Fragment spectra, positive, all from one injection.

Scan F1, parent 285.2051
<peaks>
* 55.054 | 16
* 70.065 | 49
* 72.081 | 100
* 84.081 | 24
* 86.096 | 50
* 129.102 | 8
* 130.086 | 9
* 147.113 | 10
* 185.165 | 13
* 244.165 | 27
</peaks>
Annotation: By mass alone: 86.096 C5H12N+, 84.081 C5H10N+, 72.081 C4H10N+, 70.065 C4H8N+, 55.054 C4H7+. Possible markers: 86.096 (leucine or isoleucine immonium), 84.081 (lysine or pipecolate immonium), 70.065 (proline immonium). It comes off at 3.7 min.

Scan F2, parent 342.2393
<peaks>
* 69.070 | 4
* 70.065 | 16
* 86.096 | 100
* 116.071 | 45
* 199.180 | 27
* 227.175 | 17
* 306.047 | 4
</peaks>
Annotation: Tentatively Ile-Ile-Pro, CCC(C)C(N)C(=O)NC(C(=O)N1CCCC1C(=O)O)C(C)CC or a related isomer (C17H31N3O4, [M+H]+). It comes off at 3.7 min.
Peaks:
  70.065 C4H8N+
  86.096 C5H12N+
  116.071 C5H10NO2+
  199.180 C11H23N2O+
  227.175 C12H23N2O2+
Ranked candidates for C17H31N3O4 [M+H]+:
  Ile-Ile-Pro, CCC(C)C(N)C(=O)NC(C(=O)N1CCCC1C(=O)O)C(C)CC (0.25)
  Ile-Leu-Pro, CCC(C)C(N)C(=O)NC(CC(C)C)C(=O)N1CCCC1C(=O)O (0.08)
  Leu-Ile-Pro, CCC(C)C(NC(=O)C(N)CC(C)C)C(=O)N1CCCC1C(=O)O (0.05)
  Leu-Leu-Pro, CC(C)CC(N)C(=O)NC(CC(C)C)C(=O)N1CCCC1C(=O)O (0.05)
  none of these (0.57)

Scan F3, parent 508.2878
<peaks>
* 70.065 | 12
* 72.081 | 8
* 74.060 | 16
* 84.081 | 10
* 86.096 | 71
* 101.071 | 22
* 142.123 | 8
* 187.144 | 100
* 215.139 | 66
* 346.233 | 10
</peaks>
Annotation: By mass alone: 142.123 C8H16NO+, 101.071 C4H9N2O+, 86.096 C5H12N+, 84.081 C5H10N+, 74.060 C3H8NO+, 72.081 C4H10N+, 70.065 C4H8N+. Possible markers: 86.096 (leucine or isoleucine immonium). It comes off at 3.8 min.

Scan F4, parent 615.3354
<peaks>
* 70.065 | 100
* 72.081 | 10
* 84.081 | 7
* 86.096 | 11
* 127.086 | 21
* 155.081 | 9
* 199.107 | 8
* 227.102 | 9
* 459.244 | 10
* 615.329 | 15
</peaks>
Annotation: By mass alone: 155.081 C7H11N2O2+, 127.086 C6H11N2O+, 86.096 C5H12N+, 84.081 C5H10N+, 72.081 C4H10N+, 70.065 C4H8N+. Possible markers: 70.065 (proline immonium). Ranked ion formulas (unconfirmed): C27H47N6O10+ (score 0.45, explains 97%). It comes off at 3.8 min.

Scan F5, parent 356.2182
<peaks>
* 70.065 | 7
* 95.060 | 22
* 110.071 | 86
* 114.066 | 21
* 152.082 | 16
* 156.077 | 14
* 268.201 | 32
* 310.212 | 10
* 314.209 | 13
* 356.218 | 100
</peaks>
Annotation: Likely N(alpha)-acetyl-N(tele)-(1,4-dihydroxynonan-3-yl)-histidine, CCCCCC(O)C(CCO)n1cnc(CC(NC(C)=O)C(=O)O)c1 (C17H29N3O5, [M+H]+). It comes off at 3.8 min.
Peaks:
  70.065 C4H8N+
  95.060 C5H7N2+
  110.071 C5H8N3+ histidine immonium
  114.066 C4H8N3O+
  152.082 C7H10N3O+
  156.077 C6H10N3O2+
  268.201 C14H26N3O2+
  310.212 C16H28N3O3+
  356.218 precursor
Ranked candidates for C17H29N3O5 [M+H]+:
  N(alpha)-acetyl-N(tele)-(1,4-dihydroxynonan-3-yl)-histidine, CCCCCC(O)C(CCO)n1cnc(CC(NC(C)=O)C(=O)O)c1 (0.76)
  none of these (0.24)

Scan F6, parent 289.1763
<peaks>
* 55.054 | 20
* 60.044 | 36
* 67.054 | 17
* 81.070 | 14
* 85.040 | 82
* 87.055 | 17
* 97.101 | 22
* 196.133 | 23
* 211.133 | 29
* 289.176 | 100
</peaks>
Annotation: By mass alone: 97.101 C7H13+, 87.055 C3H7N2O+, 85.040 C3H5N2O+, 81.070 C6H9+, 67.054 C5H7+, 60.044 C2H6NO+, 55.054 C4H7+. Ranked ion formulas (unconfirmed): C13H25N2O5+ (score 0.29, explains 100%). It comes off at 4.0 min.

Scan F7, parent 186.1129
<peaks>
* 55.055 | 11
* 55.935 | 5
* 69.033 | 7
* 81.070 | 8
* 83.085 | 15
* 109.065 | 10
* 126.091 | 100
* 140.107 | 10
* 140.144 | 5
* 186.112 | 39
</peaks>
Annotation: Likely formula C9H15NO3 ([M+H]+, ion C9H16NO3+). It comes off at 4.2 min.
Peaks:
  55.055 C4H7+
  69.033 C4H5O+
  81.070 C6H9+
  83.085 C6H11+
  109.065 C7H9O+
  126.091 C7H12NO+
  140.107 C8H14NO+
  186.112 precursor

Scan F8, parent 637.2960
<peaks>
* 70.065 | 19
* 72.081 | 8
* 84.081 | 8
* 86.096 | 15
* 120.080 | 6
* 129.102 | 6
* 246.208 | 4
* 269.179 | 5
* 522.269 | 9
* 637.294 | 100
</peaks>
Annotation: Likely formula C27H46N6O9 ([M+K]+, ion C27H46KN6O9+). This ion alone may not settle the call. It comes off at 4.2 min.
Peaks:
  70.065 C4H8N+
  72.081 C4H10N+
  84.081 C5H10N+
  86.096 C5H12N+
  120.080 C8H10N+
  129.102 C6H13N2O+
  246.208 C16H26N2+•
  522.269 C23H41KN5O6+
  637.294 precursor

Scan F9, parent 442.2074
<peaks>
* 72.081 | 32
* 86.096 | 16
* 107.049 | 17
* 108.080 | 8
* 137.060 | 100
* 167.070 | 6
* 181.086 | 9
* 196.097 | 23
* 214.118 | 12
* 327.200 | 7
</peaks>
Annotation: Ion formula probably C21H32NO9+. It comes off at 4.2 min.
Peaks:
  107.049 C7H7O+
  137.060 C8H9O2+
  167.070 C9H11O3+
  181.086 C10H13O3+
  196.097 C10H14NO3+

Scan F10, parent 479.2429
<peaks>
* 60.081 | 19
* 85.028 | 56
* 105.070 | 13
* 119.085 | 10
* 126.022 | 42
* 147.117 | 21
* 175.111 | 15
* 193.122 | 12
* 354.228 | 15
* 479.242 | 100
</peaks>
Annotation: By mass alone: 147.117 C11H15+, 119.085 C9H11+, 105.070 C8H9+, 85.028 C4H5O2+, 60.081 C3H10N+. Possible markers: 85.028 (the acylcarnitine marker). Ranked ion formulas (unconfirmed): C21H39N2O8S+ (score 0.14, explains 100%). It comes off at 4.3 min.

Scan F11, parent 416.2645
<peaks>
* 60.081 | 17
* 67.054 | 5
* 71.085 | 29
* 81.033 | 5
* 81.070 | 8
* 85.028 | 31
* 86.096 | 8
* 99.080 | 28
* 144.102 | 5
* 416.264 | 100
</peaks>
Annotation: A weak lead: CAR 14:2;O3, C21H37NO7, [M+H]+. It comes off at 4.4 min.
Peaks:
  60.081 C3H10N+
  67.054 C5H7+
  71.085 C5H11+
  81.033 C5H5O+
  81.070 C6H9+
  85.028 C4H5O2+
  86.096 C5H12N+
  99.080 C6H11O+
  144.102 C7H14NO2+
  416.264 precursor

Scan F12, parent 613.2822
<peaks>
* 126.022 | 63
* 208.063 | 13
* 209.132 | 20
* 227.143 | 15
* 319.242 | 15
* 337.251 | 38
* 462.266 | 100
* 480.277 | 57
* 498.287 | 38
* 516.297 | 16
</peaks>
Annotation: Ion formula C26H49N2O10S2+; adduct and structure open. It comes off at 4.4 min.
Peaks:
  126.022 C2H8NO3S+
  208.063 C7H14NO4S+
  227.143 C16H19O+
  516.297 C26H46NO7S+

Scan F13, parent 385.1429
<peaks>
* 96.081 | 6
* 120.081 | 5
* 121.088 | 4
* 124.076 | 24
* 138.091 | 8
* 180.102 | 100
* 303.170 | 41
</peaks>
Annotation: Ranked ion formulas (unconfirmed): C17H25N2O6S+ (score 0.75, explains 100%). Top candidate: [M+H]+ of C17H24N2O6S. If C17H25N2O6S+: main product ions: 303.170 C17H23N2O3+, 180.102 C10H14NO2+, 138.091 C8H12NO+, 124.076 C7H10NO+, 120.081 C8H10N+, 96.081 C6H10N+. It comes off at 4.4 min.

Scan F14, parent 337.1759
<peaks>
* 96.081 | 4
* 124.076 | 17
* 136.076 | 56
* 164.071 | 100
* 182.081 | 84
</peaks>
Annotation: Ion formula probably C17H25N2O5+. This ion alone may not settle the call. It comes off at 4.4 min.
Peaks:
  124.076 C7H10NO+
  136.076 C8H10NO+
  164.071 C9H10NO2+
  182.081 C9H12NO3+

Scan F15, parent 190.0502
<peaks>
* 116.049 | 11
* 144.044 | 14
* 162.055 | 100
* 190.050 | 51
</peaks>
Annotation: Likely Kynurenic acid, O=C(O)c1cc(=O)c2ccccc2[nH]1 (C10H7NO3, [M+H]+). Class: Quinolines and derivatives. It comes off at 4.5 min.
Peaks:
  116.049 C8H6N+
  144.044 C9H6NO+
  162.055 C9H8NO2+
  190.050 precursor
Ranked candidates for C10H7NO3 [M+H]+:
  Kynurenic acid, O=C(O)c1cc(=O)c2ccccc2[nH]1 (0.79)
  8-hydroxy-2-quinolinecarboxylic acid, O=C(O)c1ccc2cccc(O)c2n1 (0.05)
  none of these (0.16)

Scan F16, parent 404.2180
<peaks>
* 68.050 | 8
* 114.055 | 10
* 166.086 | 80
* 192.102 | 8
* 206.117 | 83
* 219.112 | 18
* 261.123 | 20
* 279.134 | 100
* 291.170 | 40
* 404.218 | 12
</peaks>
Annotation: Ranked ion formulas (unconfirmed): C21H30N3O5+ (score 0.76, explains 98%). Top candidate: [M+H]+ of C21H29N3O5. If C21H30N3O5+: assigned ions: 291.170 C16H23N2O3+, 279.134 C14H19N2O4+, 261.123 C14H17N2O3+, 219.112 C12H15N2O2+, 206.117 C12H16NO2+, 192.102 C11H14NO2+, 166.086 C9H12NO2+, 114.055 C5H8NO2+, 68.050 C4H6N+. It comes off at 4.5 min.

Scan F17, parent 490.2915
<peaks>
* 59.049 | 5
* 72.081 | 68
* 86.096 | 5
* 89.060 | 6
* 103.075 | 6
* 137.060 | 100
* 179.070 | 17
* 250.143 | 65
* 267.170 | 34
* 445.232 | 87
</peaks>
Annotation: Neutral losses: C2H7N to 445.232. By mass alone: 137.060 C8H9O2+, 103.075 C5H11O2+, 89.060 C4H9O2+, 72.081 C4H10N+, 59.049 C3H7O+. Ranked ion formulas (unconfirmed): C26H40N3O6+ (score 0.17, explains 93%). It comes off at 4.6 min.

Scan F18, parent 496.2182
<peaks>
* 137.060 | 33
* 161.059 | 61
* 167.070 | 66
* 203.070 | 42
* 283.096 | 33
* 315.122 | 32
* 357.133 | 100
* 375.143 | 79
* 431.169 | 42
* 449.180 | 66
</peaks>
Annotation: By mass alone: 167.070 C9H11O3+, 137.060 C8H9O2+. It comes off at 4.6 min.

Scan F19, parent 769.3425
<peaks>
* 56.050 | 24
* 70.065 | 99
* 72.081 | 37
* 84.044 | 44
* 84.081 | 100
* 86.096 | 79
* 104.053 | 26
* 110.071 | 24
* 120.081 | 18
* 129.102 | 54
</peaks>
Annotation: By mass alone: 129.102 C6H13N2O+, 120.081 C8H10N+, 110.071 C5H8N3+, 86.096 C5H12N+, 84.081 C5H10N+, 84.044 C4H6NO+, 72.081 C4H10N+, 70.065 C4H8N+, 56.050 C3H6N+. Possible markers: 120.081 (phenylalanine immonium), 110.071 (histidine immonium), 86.096 (leucine or isoleucine immonium). It comes off at 4.7 min.

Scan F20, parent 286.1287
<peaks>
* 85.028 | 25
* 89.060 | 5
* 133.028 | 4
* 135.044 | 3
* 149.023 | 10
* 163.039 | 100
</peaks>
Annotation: Ion formula probably C13H20NO6+. This spectrum alone may not be enough to confirm it. Some main peaks are unassigned, so the spectrum may be mixed. It comes off at 4.7 min.

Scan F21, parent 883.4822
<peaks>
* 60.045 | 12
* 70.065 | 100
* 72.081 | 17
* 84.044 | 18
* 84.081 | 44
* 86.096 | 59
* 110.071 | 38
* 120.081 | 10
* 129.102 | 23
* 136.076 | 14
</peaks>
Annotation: By mass alone: 136.076 C8H10NO+, 129.102 C6H13N2O+, 120.081 C8H10N+, 110.071 C5H8N3+, 86.096 C5H12N+, 84.081 C5H10N+, 84.044 C4H6NO+, 72.081 C4H10N+, 70.065 C4H8N+, 60.045 C2H6NO+. Possible markers: 110.071 (histidine immonium), 86.096 (leucine or isoleucine immonium), 84.081 (lysine or pipecolate immonium). It comes off at 4.8 min.

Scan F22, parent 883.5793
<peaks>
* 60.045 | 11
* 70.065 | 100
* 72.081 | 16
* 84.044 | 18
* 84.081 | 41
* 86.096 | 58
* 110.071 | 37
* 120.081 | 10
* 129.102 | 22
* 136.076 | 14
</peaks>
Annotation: By mass alone: 136.076 C8H10NO+, 129.102 C6H13N2O+, 120.081 C8H10N+, 110.071 C5H8N3+, 86.096 C5H12N+, 84.081 C5H10N+, 84.044 C4H6NO+, 72.081 C4H10N+, 70.065 C4H8N+, 60.045 C2H6NO+. Possible markers: 110.071 (histidine immonium), 86.096 (leucine or isoleucine immonium), 84.081 (lysine or pipecolate immonium). It comes off at 4.8 min.

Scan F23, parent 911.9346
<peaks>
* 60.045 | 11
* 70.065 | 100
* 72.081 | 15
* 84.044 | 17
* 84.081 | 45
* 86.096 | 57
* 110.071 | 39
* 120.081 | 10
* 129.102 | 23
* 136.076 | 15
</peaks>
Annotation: By mass alone: 136.076 C8H10NO+, 129.102 C6H13N2O+, 120.081 C8H10N+, 110.071 C5H8N3+, 86.096 C5H12N+, 84.081 C5H10N+, 84.044 C4H6NO+, 72.081 C4H10N+, 70.065 C4H8N+, 60.045 C2H6NO+. Possible markers: 136.076 (tyrosine immonium), 110.071 (histidine immonium), 86.096 (leucine or isoleucine immonium). It comes off at 4.8 min.

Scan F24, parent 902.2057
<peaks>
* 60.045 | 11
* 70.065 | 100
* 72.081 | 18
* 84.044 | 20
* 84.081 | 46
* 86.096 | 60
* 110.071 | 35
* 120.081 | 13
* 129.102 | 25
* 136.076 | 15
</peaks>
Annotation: By mass alone: 136.076 C8H10NO+, 129.102 C6H13N2O+, 120.081 C8H10N+, 110.071 C5H8N3+, 86.096 C5H12N+, 84.081 C5H10N+, 84.044 C4H6NO+, 72.081 C4H10N+, 70.065 C4H8N+, 60.045 C2H6NO+. Possible markers: 110.071 (histidine immonium), 86.096 (leucine or isoleucine immonium), 84.081 (lysine or pipecolate immonium). It comes off at 4.8 min.

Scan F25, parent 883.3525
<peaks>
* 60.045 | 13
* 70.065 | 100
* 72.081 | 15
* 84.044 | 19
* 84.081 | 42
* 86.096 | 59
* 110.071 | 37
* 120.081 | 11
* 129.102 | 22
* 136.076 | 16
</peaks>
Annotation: By mass alone: 136.076 C8H10NO+, 129.102 C6H13N2O+, 120.081 C8H10N+, 110.071 C5H8N3+, 86.096 C5H12N+, 84.081 C5H10N+, 84.044 C4H6NO+, 72.081 C4H10N+, 70.065 C4H8N+, 60.045 C2H6NO+. Possible markers: 136.076 (tyrosine immonium), 110.071 (histidine immonium), 86.096 (leucine or isoleucine immonium). It comes off at 4.9 min.

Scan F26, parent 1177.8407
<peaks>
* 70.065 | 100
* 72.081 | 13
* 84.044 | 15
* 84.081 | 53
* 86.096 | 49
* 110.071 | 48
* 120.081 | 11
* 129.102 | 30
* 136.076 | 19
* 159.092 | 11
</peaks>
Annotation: By mass alone: 159.092 C10H11N2+, 136.076 C8H10NO+, 129.102 C6H13N2O+, 120.081 C8H10N+, 110.071 C5H8N3+, 86.096 C5H12N+, 84.081 C5H10N+, 84.044 C4H6NO+, 72.081 C4H10N+, 70.065 C4H8N+. Possible markers: 136.076 (tyrosine immonium), 110.071 (histidine immonium), 86.096 (leucine or isoleucine immonium). It comes off at 4.9 min.

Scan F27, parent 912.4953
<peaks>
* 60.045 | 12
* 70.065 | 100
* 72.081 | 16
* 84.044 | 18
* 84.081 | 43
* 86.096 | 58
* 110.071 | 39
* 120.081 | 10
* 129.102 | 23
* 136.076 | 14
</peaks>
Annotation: By mass alone: 136.076 C8H10NO+, 129.102 C6H13N2O+, 120.081 C8H10N+, 110.071 C5H8N3+, 86.096 C5H12N+, 84.081 C5H10N+, 84.044 C4H6NO+, 72.081 C4H10N+, 70.065 C4H8N+, 60.045 C2H6NO+. Possible markers: 110.071 (histidine immonium), 86.096 (leucine or isoleucine immonium), 84.081 (lysine or pipecolate immonium). It comes off at 4.9 min.

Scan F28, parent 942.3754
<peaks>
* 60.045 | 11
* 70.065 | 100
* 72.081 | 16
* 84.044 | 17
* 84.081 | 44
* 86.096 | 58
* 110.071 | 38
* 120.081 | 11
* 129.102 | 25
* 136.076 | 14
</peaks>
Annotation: By mass alone: 136.076 C8H10NO+, 129.102 C6H13N2O+, 120.081 C8H10N+, 110.071 C5H8N3+, 86.096 C5H12N+, 84.081 C5H10N+, 84.044 C4H6NO+, 72.081 C4H10N+, 70.065 C4H8N+, 60.045 C2H6NO+. Possible markers: 110.071 (histidine immonium), 86.096 (leucine or isoleucine immonium), 84.081 (lysine or pipecolate immonium). It comes off at 4.9 min.

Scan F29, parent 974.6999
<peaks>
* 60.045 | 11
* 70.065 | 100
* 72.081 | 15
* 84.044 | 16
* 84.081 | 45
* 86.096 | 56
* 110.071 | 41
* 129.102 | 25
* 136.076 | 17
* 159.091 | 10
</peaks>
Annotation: By mass alone: 159.091 C10H11N2+, 136.076 C8H10NO+, 129.102 C6H13N2O+, 110.071 C5H8N3+, 86.096 C5H12N+, 84.081 C5H10N+, 84.044 C4H6NO+, 72.081 C4H10N+, 70.065 C4H8N+, 60.045 C2H6NO+. Possible markers: 136.076 (tyrosine immonium), 110.071 (histidine immonium), 86.096 (leucine or isoleucine immonium). It comes off at 4.9 min.

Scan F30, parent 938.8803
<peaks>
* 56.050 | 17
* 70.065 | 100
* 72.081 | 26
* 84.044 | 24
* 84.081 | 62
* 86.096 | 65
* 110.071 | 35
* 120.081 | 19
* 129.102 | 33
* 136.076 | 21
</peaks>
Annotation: By mass alone: 136.076 C8H10NO+, 129.102 C6H13N2O+, 120.081 C8H10N+, 110.071 C5H8N3+, 86.096 C5H12N+, 84.081 C5H10N+, 84.044 C4H6NO+, 72.081 C4H10N+, 70.065 C4H8N+, 56.050 C3H6N+. Possible markers: 136.076 (tyrosine immonium), 120.081 (phenylalanine immonium), 110.071 (histidine immonium). It comes off at 4.9 min.

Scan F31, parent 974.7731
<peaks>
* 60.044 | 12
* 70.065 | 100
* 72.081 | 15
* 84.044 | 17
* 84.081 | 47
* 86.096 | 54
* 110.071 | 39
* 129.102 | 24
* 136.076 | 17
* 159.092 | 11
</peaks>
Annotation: By mass alone: 159.092 C10H11N2+, 136.076 C8H10NO+, 129.102 C6H13N2O+, 110.071 C5H8N3+, 86.096 C5H12N+, 84.081 C5H10N+, 84.044 C4H6NO+, 72.081 C4H10N+, 70.065 C4H8N+, 60.044 C2H6NO+. Possible markers: 136.076 (tyrosine immonium), 110.071 (histidine immonium), 86.096 (leucine or isoleucine immonium). It comes off at 4.9 min.

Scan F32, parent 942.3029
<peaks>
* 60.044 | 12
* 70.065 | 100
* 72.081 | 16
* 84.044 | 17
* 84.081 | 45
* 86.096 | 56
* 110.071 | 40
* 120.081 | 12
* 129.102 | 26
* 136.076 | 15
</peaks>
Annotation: By mass alone: 136.076 C8H10NO+, 129.102 C6H13N2O+, 120.081 C8H10N+, 110.071 C5H8N3+, 86.096 C5H12N+, 84.081 C5H10N+, 84.044 C4H6NO+, 72.081 C4H10N+, 70.065 C4H8N+, 60.044 C2H6NO+. Possible markers: 136.076 (tyrosine immonium), 110.071 (histidine immonium), 86.096 (leucine or isoleucine immonium). It comes off at 4.9 min.

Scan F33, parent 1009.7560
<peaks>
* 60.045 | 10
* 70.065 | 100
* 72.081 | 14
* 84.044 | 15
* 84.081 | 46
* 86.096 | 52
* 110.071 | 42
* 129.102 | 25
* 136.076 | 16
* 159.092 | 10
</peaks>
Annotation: By mass alone: 159.092 C10H11N2+, 136.076 C8H10NO+, 129.102 C6H13N2O+, 110.071 C5H8N3+, 86.096 C5H12N+, 84.081 C5H10N+, 84.044 C4H6NO+, 72.081 C4H10N+, 70.065 C4H8N+, 60.045 C2H6NO+. Possible markers: 136.076 (tyrosine immonium), 110.071 (histidine immonium), 86.096 (leucine or isoleucine immonium). It comes off at 4.9 min.

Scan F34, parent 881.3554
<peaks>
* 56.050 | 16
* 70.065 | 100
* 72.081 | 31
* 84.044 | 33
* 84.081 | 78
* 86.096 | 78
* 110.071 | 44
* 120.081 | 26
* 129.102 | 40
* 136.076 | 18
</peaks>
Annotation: By mass alone: 136.076 C8H10NO+, 129.102 C6H13N2O+, 120.081 C8H10N+, 110.071 C5H8N3+, 86.096 C5H12N+, 84.081 C5H10N+, 84.044 C4H6NO+, 72.081 C4H10N+, 70.065 C4H8N+, 56.050 C3H6N+. Possible markers: 136.076 (tyrosine immonium), 120.081 (phenylalanine immonium), 110.071 (histidine immonium). It comes off at 4.9 min.

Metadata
Sample origin: Mus musculus
Instrument: Q Exactive
Dataset: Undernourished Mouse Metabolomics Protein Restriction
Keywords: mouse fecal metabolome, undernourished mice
